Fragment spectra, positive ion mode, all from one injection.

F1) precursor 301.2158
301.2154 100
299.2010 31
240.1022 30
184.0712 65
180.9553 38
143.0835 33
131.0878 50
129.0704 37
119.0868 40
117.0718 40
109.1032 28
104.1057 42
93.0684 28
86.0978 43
Low-mass fragments fit 129.0704 C10H9+. No formula scored well. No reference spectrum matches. Retention time: 387 s.

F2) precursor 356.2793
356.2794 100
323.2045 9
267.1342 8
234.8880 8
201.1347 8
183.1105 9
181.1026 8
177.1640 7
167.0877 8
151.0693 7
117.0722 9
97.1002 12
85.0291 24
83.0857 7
Ion formula probably C20H38NO4+. Retention time: 388 s.

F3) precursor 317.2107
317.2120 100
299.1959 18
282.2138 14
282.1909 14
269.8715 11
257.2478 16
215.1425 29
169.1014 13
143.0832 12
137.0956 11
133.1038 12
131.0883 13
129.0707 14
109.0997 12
C20H29O3+; most likely C20H28O3 as [M+H]+. No structure assigned. Retention time: 377 s.

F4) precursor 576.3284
576.3329 62 [C28H51NO9P+ (precursor)]
574.3137 33
560.3376 11
558.3270 28
522.2322 11
517.1345 12
397.2409 11
391.1382 10
357.1379 10
184.0760 100 [C12H10NO+]
166.0660 10 [C12H8N+]
163.0604 10 [C6H11O5+]
104.1073 58 [C5H14NO+]
86.0951 12
C28H51NO9P+; most likely C28H50NO9P as [M+H]+. No structure assigned. A better scan would help confirm this. Estimated probability 0.72. Retention time: 363 s.

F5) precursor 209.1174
209.1182 100 [C12H17O3+ (precursor)]
191.1052 3
167.0638 1
154.0588 1
153.0540 19 [C8H9O3+ (loss of C4H8)]
149.0592 1 [C9H9O2+ (loss of C3H8O)]
140.0418 1
139.0389 12 [C7H7O3+ (loss of C5H10)]
136.0497 2
135.1475 1
135.0443 10 [C8H7O2+ (loss of C4H10O)]
121.0301 2
119.0845 1
99.0775 1
Composition C12H17O3+; not identified further. A better scan would help confirm this. Estimated probability 0.98. Retention time: 379 s.
Candidates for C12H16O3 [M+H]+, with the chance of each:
- 0.19 1-(2,4-dihydroxyphenyl)-3-methylpentan-1-one, CCC(C)CC(=O)c1ccc(O)cc1O
- 0.03 1-(2,4-dihydroxyphenyl)-3,3-dimethylbutan-1-one, CC(C)(C)CC(=O)c1ccc(O)cc1O
- 0.78 not listed

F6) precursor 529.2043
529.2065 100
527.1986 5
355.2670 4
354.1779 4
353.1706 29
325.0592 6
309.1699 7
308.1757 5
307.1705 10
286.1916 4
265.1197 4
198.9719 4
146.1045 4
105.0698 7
Composition C26H34NaO10+; not identified further. A better scan would help confirm this. Retention time: 353 s.

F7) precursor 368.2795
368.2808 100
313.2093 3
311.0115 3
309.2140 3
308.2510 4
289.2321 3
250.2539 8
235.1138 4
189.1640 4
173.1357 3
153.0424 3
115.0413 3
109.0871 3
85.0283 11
Ion formula probably C21H38NO4+. Retention time: 387 s.

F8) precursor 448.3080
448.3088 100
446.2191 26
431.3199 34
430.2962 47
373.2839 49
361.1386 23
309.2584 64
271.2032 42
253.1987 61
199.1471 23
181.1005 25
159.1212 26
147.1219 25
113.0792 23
Ion formula probably C26H42NO5+. A better scan would help confirm this. Retention time: 350 s.

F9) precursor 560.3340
560.3395 6 [C28H51NO8P+ (precursor)]
545.3379 3
544.3383 12
543.3286 18
542.3245 49 [C28H49NO7P+ (loss of H2O)]
524.3191 2
185.0771 5
184.0738 100 [C5H15NO4P+]
166.0637 2
124.9998 6 [C2H6O4P+]
104.1071 10 [C5H14NO+]
86.0965 2
Probably LPC 20:4;O, C28H50NO8P, as [M+H]+. Estimated probability 0.81. Retention time: 376 s.

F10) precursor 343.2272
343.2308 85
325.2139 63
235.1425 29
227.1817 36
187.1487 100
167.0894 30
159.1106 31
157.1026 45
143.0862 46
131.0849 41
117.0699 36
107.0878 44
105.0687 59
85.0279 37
Low-mass fragments fit 143.0862 C11H11+, 117.0699 C9H9+. No formula scored well. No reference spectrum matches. Retention time: 391 s.

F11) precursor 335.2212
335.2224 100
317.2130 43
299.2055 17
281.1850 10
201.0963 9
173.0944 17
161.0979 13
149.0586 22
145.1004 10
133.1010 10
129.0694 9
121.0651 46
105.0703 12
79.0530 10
Ion formula probably C20H31O4+. Retention time: 374 s.

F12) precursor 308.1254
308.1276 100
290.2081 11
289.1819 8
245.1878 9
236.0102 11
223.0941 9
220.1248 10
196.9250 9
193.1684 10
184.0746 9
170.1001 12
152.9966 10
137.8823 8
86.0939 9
No formula scored well. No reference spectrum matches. Retention time: 389 s.

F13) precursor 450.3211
450.3239 5 [C26H44NO5+ (precursor)]
433.3152 8
432.3131 12 [C26H42NO4+ (loss of H2O)]
416.2959 5
415.3051 28
414.3009 100 [C26H40NO3+ (loss of 2 H2O)]
340.2729 6
339.2682 16 [C24H35O+]
321.2530 8
241.1974 6
229.1582 6 [C16H21O+]
215.1772 12
211.1517 6
201.1665 8
Composition C26H44NO5+; not identified further. A better scan would help confirm this. Estimated probability 0.95. Retention time: 377 s.
Candidates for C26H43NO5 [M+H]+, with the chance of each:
- 0.24 glycodeoxycholic acid, CC(CCC(=O)NCC(=O)O)C1CCC2C3CCC4CC(O)CCC4(C)C3CC(O)C12C
- 0.03 CC(CCC(=O)NCC(=O)O)C1CCC2C3CCC4CCCC(O)(O)C4(C)C3CCC12C
- 0.73 not listed

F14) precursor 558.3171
558.3171 20
555.3030 2
543.3282 7
542.3231 26
540.3087 7 [C26H48NNaO7P+ (loss of H2O)]
500.2450 4
499.2437 13 [C23H41NaO8P+ (loss of C3H9N)]
375.2536 3
185.0760 7
184.0739 100
146.9828 3
124.9998 7
104.1063 16 [C5H14NO+]
86.0968 3
Ion formula probably C26H50NNaO8P+. Class: Glycerophospholipids. Estimated probability 0.83. Retention time: 367 s.

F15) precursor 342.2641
342.2646 100 [C19H36NO4+ (precursor)]
284.1980 2
283.1931 10
241.2360 2
240.2335 26 [C15H30NO+]
163.1451 2
157.0519 3
144.1006 4
121.1008 3 [C9H13+]
97.0989 2
93.0719 2
86.0323 6
85.0290 40 [C4H5O2+]
81.0711 2
Composition C19H36NO4+; not identified further. A better scan would help confirm this. Estimated probability 0.97. Retention time: 357 s.

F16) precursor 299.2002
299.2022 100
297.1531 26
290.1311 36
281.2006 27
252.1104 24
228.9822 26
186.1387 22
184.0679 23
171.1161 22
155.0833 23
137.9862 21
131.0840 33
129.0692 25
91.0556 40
Ion formula probably C20H27O2+. A better scan would help confirm this. Some main peaks are unassigned, so the spectrum may be mixed. Retention time: 362 s.

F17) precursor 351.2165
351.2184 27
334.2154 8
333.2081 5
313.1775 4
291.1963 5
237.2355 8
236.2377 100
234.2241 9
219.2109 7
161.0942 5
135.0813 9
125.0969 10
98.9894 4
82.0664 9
Ion formula probably C20H31O5+. Some main peaks are unassigned, so the spectrum may be mixed. Retention time: 365 s.

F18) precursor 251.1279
251.1277 4 [C14H19O4+ (precursor)]
223.1329 2
210.1211 15
209.1176 100 [C12H17O3+ (loss of C2H2O)]
153.0549 13 [C8H9O3+ (loss of C6H10O)]
139.0390 5 [C7H7O3+]
135.0439 8 [C8H7O2+]
121.0282 2
C14H19O4+; most likely C14H18O4 as [M+H]+. No structure assigned. Estimated probability 0.78. Retention time: 379 s.

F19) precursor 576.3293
576.3357 7 [C28H51NO9P+ (precursor)]
559.3260 5
558.3152 20
542.3255 24
540.3087 7 [C28H47NO7P+ (loss of 2 H2O)]
448.2082 10
366.1677 5 [C15H29NO7P+]
256.0963 8 [C15H14NO3+]
238.0818 5
224.1040 4
184.0736 100 [C5H15NO4P+]
157.0879 4
124.9993 5 [C2H6O4P+]
104.1072 35 [C5H14NO+]
C28H51NO9P+; most likely C28H50NO9P as [M+H]+. No structure assigned. Class: Glycerophospholipids. Estimated probability 0.91. Retention time: 393 s.

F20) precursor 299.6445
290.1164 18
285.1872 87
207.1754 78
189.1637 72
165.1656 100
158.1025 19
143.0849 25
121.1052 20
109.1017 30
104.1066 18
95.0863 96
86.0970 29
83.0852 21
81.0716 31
Low-mass fragments fit 95.0863 C7H11+, 86.0970 C5H12N+, 83.0852 C6H11+. No formula scored well. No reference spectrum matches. Retention time: 375 s.

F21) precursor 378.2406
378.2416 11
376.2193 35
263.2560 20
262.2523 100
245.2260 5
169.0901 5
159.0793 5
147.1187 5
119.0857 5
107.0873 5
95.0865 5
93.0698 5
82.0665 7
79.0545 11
Composition C18H37NO5P+; not identified further. Retention time: 386 s.

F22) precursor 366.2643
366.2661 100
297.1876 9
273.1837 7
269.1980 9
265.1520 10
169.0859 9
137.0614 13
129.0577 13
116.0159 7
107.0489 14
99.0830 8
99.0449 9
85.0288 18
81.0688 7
Ion formula probably C21H36NO4+. Retention time: 360 s.

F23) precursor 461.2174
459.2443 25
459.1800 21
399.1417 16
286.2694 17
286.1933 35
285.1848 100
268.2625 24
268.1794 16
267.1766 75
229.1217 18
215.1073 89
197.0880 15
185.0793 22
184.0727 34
Precursor loses C6H8O6 to 285.1848. No formula scored well. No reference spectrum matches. Retention time: 355 s.

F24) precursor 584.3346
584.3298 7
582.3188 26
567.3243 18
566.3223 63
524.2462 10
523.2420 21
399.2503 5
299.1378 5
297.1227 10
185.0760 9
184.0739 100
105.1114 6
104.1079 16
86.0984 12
Composition C30H51NO8P+; not identified further. A better scan would help confirm this. Retention time: 376 s.

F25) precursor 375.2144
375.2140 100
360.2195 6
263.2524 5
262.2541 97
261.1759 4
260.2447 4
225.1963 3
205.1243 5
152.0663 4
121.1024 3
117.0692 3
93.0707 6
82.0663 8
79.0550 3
Ion formula probably C20H32NaO5+. Retention time: 385 s.

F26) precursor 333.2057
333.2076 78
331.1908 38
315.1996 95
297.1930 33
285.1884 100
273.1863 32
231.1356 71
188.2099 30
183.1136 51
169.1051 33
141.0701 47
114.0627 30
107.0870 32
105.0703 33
Ion formula probably C20H29O4+. Some main peaks are unassigned, so the spectrum may be mixed. Retention time: 352 s.

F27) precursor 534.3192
534.3187 55 [C26H49NO8P+ (precursor)]
519.3287 12
518.3260 49
480.0985 4
343.1306 3
328.1387 3
251.1293 20
210.1214 6
209.1169 43 [C12H17O3+]
185.0707 4
184.0738 100 [C5H15NO4P+]
124.9996 17 [C2H6O4P+]
104.1069 38 [C5H14NO+]
86.0965 6 [C5H12N+]
Tentatively the lipid PC 18:2 (C26H48NO8P, [M+H]+). Estimated probability 0.58. Retention time: 378 s.

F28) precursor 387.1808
326.1231 7
250.2460 7
191.0701 8 [C11H11O3+]
160.1213 7
159.1200 7
147.0672 10
135.0431 10
121.0641 10 [C8H9O+]
111.0843 11
111.0416 8
105.0704 100 [C8H9+]
97.0986 6
85.0294 11 [C4H5O2+]
83.0494 6 [C5H7O+]
C22H27O6+; most likely C22H26O6 as [M+H]+. No structure assigned. Estimated probability 0.80. Retention time: 368 s.
Candidates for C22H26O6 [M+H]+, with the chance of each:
- 0.43 Cc1ccc(C2OC3COC(c4ccc(C)cc4)OC3C(C(O)CO)O2)cc1
- 0.05 Cc1ccc(C2OC3COC(c4ccccc4C)OC3C(C(O)CO)O2)cc1
- 0.05 Cc1cccc(C2OC3COC(c4cccc(C)c4)OC3C(C(O)CO)O2)c1
- 0.04 COc1cc2c(cc1Cc1ccc(C)cc1)C1(OC2)OC(C)C(O)C(O)C1O
- 0.04 Cc1ccccc1C1OC2COC(c3ccccc3C)OC2C(C(O)CO)O1
- 0.39 not listed

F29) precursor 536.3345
536.3395 4 [C26H51NO8P+ (precursor)]
534.3187 24
520.3307 11
519.3300 31
518.3248 100 [C26H49NO7P+ (loss of H2O)]
500.3223 4
252.1275 4
251.1271 19
209.1162 25
185.0801 4
184.0737 94 [C5H15NO4P+]
124.9994 11 [C2H6O4P+]
104.1062 50 [C5H14NO+]
86.0972 6 [C5H12N+]
C26H51NO8P+; most likely C26H50NO8P as [M+H]+. No structure assigned. Class: Glycerophospholipids. Estimated probability 0.79. Retention time: 379 s.

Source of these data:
Organism or sample type: Homo sapiens
Mass spectrometer: maXis 4G
Preparation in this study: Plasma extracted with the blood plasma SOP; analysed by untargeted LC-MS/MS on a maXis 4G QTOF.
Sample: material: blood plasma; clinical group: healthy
Project: Nobel twin study blood plasma
